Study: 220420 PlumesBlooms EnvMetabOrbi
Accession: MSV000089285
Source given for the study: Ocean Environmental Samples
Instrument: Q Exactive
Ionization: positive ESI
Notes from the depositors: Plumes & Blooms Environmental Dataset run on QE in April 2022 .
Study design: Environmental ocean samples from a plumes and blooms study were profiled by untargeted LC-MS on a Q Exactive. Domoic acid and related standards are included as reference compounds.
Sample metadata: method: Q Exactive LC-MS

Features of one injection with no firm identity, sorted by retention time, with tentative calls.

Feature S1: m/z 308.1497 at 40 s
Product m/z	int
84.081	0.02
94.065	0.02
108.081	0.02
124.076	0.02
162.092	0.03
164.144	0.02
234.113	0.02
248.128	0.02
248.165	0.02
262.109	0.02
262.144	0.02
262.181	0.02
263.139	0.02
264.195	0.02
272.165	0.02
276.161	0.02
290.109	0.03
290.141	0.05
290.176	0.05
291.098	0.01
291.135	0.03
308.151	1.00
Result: Best ion formula, uncertain: C16H22NO5+. This spectrum alone may not be enough to confirm it.

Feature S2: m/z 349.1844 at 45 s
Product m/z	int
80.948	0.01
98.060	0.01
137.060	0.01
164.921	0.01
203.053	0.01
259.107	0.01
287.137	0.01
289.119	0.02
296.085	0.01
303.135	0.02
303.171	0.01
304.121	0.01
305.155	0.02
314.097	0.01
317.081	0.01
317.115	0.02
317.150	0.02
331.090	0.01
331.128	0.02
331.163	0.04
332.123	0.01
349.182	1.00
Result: Fragments with one fitting formula: 98.060 C5H8NO+. No confident formula. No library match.

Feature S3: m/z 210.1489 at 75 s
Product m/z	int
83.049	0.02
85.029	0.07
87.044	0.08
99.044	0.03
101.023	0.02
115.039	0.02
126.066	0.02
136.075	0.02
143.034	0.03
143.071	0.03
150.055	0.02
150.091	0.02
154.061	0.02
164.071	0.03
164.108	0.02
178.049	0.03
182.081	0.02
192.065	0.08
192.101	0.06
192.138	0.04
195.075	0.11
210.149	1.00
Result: Best ion formula, uncertain: C12H20NO2+. Another ion of the same compound would help confirm this.

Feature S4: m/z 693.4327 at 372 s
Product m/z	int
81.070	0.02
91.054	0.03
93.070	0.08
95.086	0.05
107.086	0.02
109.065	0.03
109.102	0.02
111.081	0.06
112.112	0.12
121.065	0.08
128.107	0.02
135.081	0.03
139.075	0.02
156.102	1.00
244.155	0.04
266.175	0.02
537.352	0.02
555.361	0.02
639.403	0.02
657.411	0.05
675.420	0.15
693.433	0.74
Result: Fragments with one fitting formula: 156.102 C8H14NO2+, 121.065 C8H9O+, 112.112 C7H14N+, 111.081 C7H11O+, 95.086 C7H11+, 93.070 C7H9+. No confident formula. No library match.

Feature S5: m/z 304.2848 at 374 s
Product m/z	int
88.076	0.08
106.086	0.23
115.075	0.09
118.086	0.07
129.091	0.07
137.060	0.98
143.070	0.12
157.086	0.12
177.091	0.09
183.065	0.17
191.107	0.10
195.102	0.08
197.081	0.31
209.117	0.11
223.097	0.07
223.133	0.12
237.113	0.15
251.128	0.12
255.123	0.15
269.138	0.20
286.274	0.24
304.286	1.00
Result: Best ion formula, uncertain: C17H38NO3+.

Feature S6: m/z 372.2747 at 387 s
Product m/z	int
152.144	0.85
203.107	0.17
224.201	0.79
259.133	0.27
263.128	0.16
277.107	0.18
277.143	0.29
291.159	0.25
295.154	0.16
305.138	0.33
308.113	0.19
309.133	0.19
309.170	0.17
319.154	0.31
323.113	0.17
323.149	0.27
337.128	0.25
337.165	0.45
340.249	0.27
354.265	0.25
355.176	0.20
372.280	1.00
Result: Mass differences fit H2O to 354.265, CH4O to 340.249. Fragments with one fitting formula: 152.144 C10H18N+. No confident formula. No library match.

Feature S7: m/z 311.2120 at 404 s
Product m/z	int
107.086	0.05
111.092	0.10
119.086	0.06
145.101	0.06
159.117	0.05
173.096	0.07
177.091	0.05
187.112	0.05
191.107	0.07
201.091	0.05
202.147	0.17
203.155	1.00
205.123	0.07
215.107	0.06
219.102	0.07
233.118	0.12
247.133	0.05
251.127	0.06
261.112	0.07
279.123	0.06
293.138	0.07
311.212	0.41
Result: Fragments with one fitting formula: 159.117 C12H15+, 145.101 C11H13+, 119.086 C9H11+, 111.092 C6H11N2+. Candidate ion formulas, none certain: C20H27N2O+ (score 0.40, explains 49%). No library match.

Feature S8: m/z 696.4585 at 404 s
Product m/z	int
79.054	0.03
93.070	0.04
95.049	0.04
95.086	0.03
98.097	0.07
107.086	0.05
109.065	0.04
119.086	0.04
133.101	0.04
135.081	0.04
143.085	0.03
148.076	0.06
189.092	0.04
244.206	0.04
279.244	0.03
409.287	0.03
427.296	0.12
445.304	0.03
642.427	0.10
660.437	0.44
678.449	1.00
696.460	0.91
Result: Ion C40H62N3O7+, likely [M+H]+ of C40H61N3O7; structure open. Estimated probability 0.76.
Assigned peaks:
  93.070: C7H9+
  98.097: C6H12N+
  107.086: C8H11+
  148.076: C9H10NO+
  244.206: C17H26N+
  427.296: C26H39N2O3+
  642.427: C40H56N3O4+ (3 H2O lost)
  660.437: C40H58N3O5+ (2 H2O lost)
  678.449: C40H60N3O6+ (H2O lost)
  696.460: precursor

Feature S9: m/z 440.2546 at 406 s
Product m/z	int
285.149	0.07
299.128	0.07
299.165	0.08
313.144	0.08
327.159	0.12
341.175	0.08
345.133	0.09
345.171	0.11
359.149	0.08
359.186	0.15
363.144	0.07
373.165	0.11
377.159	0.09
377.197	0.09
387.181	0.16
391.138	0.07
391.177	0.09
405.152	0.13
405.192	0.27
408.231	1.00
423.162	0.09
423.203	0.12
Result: Best ion formula, uncertain: C25H34N3O4+. This spectrum alone may not be enough to confirm it.

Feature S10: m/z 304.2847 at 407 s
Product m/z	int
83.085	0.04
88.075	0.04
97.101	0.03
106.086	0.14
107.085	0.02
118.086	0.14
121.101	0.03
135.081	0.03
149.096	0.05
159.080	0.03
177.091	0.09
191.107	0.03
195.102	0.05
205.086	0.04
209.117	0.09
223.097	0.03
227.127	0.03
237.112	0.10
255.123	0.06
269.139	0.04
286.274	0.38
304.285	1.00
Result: Ion C17H38NO3+, likely [M+H]+ of C17H37NO3; structure open. Estimated probability 0.84.
Assigned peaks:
  83.085: C6H11+
  97.101: C7H13+
  106.086: C4H12NO2+
  107.085: C8H11+
  118.086: C5H12NO2+
  121.101: C9H13+
  286.274: C17H36NO2+ (H2O lost)
  304.285: precursor

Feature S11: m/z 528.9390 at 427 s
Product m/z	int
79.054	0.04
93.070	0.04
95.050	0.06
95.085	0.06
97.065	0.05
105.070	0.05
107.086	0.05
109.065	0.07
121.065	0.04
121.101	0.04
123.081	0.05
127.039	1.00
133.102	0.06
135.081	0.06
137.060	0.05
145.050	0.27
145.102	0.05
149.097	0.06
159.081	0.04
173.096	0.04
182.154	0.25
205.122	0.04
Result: Fragments with one fitting formula: 149.097 C10H13O+, 145.050 C6H9O4+, 133.102 C10H13+, 127.039 C6H7O3+, 123.081 C8H11O+, 109.065 C7H9O+, 107.086 C8H11+, 95.085 C7H11+, 95.050 C6H7O+. No confident formula. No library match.

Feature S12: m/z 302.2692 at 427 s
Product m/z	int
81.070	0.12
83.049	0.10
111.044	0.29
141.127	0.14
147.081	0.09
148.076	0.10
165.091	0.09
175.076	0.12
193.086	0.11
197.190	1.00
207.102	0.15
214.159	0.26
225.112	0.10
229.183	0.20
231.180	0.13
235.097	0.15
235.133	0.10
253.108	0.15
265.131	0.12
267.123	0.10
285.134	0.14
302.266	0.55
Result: Best ion formula, uncertain: C17H36NO3+.

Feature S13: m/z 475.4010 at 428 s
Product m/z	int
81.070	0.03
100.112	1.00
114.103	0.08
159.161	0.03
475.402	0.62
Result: Fragments with one fitting formula: 114.103 C5H12N3+, 100.112 C6H14N+. Candidate ion formulas, none certain: C28H51N4O2+ (score 0.46, explains 97%). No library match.

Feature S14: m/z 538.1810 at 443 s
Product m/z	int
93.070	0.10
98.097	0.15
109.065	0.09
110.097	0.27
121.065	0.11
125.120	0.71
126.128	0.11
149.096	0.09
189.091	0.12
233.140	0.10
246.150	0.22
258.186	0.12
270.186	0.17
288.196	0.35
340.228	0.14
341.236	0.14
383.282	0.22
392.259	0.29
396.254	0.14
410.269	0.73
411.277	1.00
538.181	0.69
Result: Fragments with one fitting formula: 149.096 C10H13O+, 126.128 C8H16N+, 121.065 C8H9O+, 110.097 C7H12N+, 109.065 C7H9O+, 98.097 C6H12N+, 93.070 C7H9+. No confident formula. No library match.

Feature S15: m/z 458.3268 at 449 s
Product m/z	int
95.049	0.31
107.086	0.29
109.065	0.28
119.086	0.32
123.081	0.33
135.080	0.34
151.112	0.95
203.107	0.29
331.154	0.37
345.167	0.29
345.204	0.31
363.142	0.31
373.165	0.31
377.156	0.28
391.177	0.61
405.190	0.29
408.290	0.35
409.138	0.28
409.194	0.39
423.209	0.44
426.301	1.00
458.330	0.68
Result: Mass differences fit CH4O to 426.301. Fragments with one fitting formula: 151.112 C10H15O+, 135.080 C9H11O+, 123.081 C8H11O+, 119.086 C9H11+, 109.065 C7H9O+, 107.086 C8H11+, 95.049 C6H7O+. No confident formula. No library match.

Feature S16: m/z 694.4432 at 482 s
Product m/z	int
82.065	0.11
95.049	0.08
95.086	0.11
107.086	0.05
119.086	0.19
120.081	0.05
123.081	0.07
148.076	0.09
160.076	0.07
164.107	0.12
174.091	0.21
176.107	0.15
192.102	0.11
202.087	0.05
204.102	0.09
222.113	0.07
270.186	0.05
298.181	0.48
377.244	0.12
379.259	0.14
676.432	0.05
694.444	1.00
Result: Mass differences fit H2O to 676.432. Candidate ion formulas, none certain: C40H60N3O7+ (score 0.57, explains 100%). If right, neutral C40H59N3O7, [M+H]+. If C40H60N3O7+: fragment formulas: 676.432 C40H58N3O6+, 379.259 C21H35N2O4+, 377.244 C21H33N2O4+, 298.181 C19H24NO2+, 270.186 C18H24NO+, 222.113 C12H16NO3+, 204.102 C12H14NO2+, 202.087 C12H12NO2+, 192.102 C11H14NO2+, 176.107 C11H14NO+, 174.091 C11H12NO+, 164.107 C10H14NO+, 160.076 C10H10NO+, 148.076 C9H10NO+, 123.081 C8H11O+, 120.081 C8H10N+, 119.086 C9H11+, 107.086 C8H11+, 95.086 C7H11+, 95.049 C6H7O+, 82.065 C5H8N+. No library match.

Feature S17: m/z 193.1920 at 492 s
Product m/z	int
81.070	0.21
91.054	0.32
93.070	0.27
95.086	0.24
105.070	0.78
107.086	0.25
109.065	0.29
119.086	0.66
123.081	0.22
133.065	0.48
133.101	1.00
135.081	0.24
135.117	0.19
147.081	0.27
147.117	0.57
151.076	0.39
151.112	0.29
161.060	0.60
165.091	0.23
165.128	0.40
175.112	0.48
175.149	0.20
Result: No confident formula. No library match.

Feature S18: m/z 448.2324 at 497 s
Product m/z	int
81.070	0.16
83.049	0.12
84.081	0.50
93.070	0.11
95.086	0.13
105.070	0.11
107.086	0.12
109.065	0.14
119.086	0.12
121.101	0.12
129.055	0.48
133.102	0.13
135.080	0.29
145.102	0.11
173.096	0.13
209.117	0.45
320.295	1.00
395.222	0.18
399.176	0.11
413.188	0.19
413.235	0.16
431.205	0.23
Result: Mass differences fit NH3 to 431.205. Fragments with one fitting formula: 173.096 C12H13O+, 145.102 C11H13+, 135.080 C9H11O+, 133.102 C10H13+, 129.055 C6H9O3+, 121.101 C9H13+, 119.086 C9H11+, 109.065 C7H9O+, 107.086 C8H11+, 105.070 C8H9+, 95.086 C7H11+, 93.070 C7H9+, 84.081 C5H10N+, 83.049 C5H7O+, 81.070 C6H9+. Commonly read as 84.081 (lysine or pipecolate immonium), though other structures fit. No confident formula. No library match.

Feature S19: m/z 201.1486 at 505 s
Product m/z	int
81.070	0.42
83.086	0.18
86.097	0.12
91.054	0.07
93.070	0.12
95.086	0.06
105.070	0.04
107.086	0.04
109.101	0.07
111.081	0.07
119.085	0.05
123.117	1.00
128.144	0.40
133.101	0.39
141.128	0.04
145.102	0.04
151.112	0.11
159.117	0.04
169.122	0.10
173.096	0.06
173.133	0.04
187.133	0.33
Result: Mass differences fit CH4O to 169.122. Fragments with one fitting formula: 169.122 C10H17O2+, 128.144 C8H18N+, 123.117 C9H15+, 111.081 C7H11O+, 109.101 C8H13+, 95.086 C7H11+, 83.086 C6H11+, 81.070 C6H9+. No confident formula. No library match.

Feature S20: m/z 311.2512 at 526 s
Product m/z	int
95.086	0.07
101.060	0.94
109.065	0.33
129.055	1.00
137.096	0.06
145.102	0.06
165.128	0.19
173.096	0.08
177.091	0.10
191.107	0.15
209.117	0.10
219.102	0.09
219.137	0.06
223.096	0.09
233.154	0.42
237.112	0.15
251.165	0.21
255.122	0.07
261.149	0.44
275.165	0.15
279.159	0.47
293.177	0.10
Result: Fragments with one fitting formula: 109.065 C7H9O+, 101.060 C5H9O2+, 95.086 C7H11+. No confident formula. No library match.

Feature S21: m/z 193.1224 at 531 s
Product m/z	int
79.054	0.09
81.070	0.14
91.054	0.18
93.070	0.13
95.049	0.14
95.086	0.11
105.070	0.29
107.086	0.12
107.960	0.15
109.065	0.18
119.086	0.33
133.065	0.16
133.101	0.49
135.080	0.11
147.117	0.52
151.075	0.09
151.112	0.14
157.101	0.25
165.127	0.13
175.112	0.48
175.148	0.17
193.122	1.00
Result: [M+H-H2O]+ of C12H18O3; probably Jasmonic acid, CCC=CCC1C(=O)CCC1CC(=O)O or a near isomer. Estimated probability 0.78.
Assigned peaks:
  79.054: C6H7+
  81.070: C6H9+
  91.054: C7H7+
  93.070: C7H9+
  95.049: C6H7O+ (C6H10O lost)
  95.086: C7H11+ (C5H6O2 lost)
  105.070: C8H9+ (C4H8O2 lost)
  107.086: C8H11+ (C4H6O2 lost)
  109.065: C7H9O+ (C5H8O lost)
  119.086: C9H11+ (C3H6O2 lost)
  133.065: C9H9O+ (C3H8O lost)
  133.101: C10H13+ (C2H4O2 lost)
  135.080: C9H11O+ (C3H6O lost)
  147.117: C11H15+ (CH2O2 lost)
  151.075: C9H11O2+ (C3H6 lost)
  151.112: C10H15O+ (C2H2O lost)
  157.101: C12H13+ (2 H2O lost)
  165.127: C11H17O+ (CO lost)
  175.112: C12H15O+ (H2O lost)
  193.122: precursor
Possible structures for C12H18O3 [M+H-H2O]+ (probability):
  Jasmonic acid, CCC=CCC1C(=O)CCC1CC(=O)O 0.11
  not listed 0.89

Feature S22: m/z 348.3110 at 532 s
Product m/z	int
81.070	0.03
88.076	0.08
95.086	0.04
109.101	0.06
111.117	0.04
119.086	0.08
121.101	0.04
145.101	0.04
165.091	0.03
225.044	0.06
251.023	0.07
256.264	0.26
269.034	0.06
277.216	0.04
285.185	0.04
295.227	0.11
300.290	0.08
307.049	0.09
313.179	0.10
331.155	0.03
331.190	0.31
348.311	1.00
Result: Fragments with one fitting formula: 145.101 C11H13+, 121.101 C9H13+, 119.086 C9H11+, 111.117 C8H15+, 109.101 C8H13+, 95.086 C7H11+, 88.076 C4H10NO+, 81.070 C6H9+. No confident formula. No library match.
